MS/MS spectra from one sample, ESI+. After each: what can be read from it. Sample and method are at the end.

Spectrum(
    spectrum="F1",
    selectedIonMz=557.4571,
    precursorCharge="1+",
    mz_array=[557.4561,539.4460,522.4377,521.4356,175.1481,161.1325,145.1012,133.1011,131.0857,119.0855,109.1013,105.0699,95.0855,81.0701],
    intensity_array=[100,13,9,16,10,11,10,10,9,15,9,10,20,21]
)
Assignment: Best ion formula, uncertain: C36H61O4+. Retention time: 5.2 min.
Annotated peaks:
- 81.0701 = C6H9+
- 95.0855 = C7H11+
- 105.0699 = C8H9+
- 109.1013 = C8H13+
- 119.0855 = C9H11+
- 131.0857 = C10H11+
- 133.1011 = C10H13+
- 145.1012 = C11H13+
- 161.1325 = C12H17+
- 175.1481 = C13H19+
- 521.4356 = C36H57O2+ (loss of 2 H2O)
- 539.4460 = C36H59O3+ (loss of H2O)
- 557.4561 = C36H61O4+ (precursor)

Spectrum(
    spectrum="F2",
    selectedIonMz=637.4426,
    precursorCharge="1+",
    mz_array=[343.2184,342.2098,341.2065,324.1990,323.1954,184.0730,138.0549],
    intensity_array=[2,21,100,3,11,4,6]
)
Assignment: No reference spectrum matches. Tentative formulas, best first: C35H61N2O8+, score 0.14. Retention time: 5.2 min.

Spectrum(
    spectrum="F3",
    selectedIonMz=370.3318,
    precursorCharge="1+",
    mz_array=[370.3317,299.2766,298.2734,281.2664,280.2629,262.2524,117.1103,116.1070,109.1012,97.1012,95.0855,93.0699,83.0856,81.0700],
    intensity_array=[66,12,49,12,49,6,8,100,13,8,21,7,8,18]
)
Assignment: Tentatively the lipid Cer 22:1;O2 (C22H43NO3, [M+H]+). Retention time: 5.2 min.
Annotated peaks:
- 81.0700 = C6H9+
- 83.0856 = C6H11+
- 93.0699 = C7H9+
- 95.0855 = C7H11+
- 97.1012 = C7H13+
- 109.1012 = C8H13+
- 116.1070 = C6H14NO+
- 280.2629 = C18H34NO+ (loss of C4H10O2)
- 298.2734 = C18H36NO2+ (loss of C4H8O)
- 370.3317 = C22H44NO3+ (precursor)

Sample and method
Source: Zea mays
Acquired on: Q-Exactive
Preparation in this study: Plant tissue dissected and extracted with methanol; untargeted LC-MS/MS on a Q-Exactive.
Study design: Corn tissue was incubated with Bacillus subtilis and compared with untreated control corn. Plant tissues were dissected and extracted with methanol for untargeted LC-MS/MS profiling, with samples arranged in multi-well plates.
Treatment: untreated control
Extract: methanol
Material: corn plant tissue
Study: Corn-Bacillus Interaction V
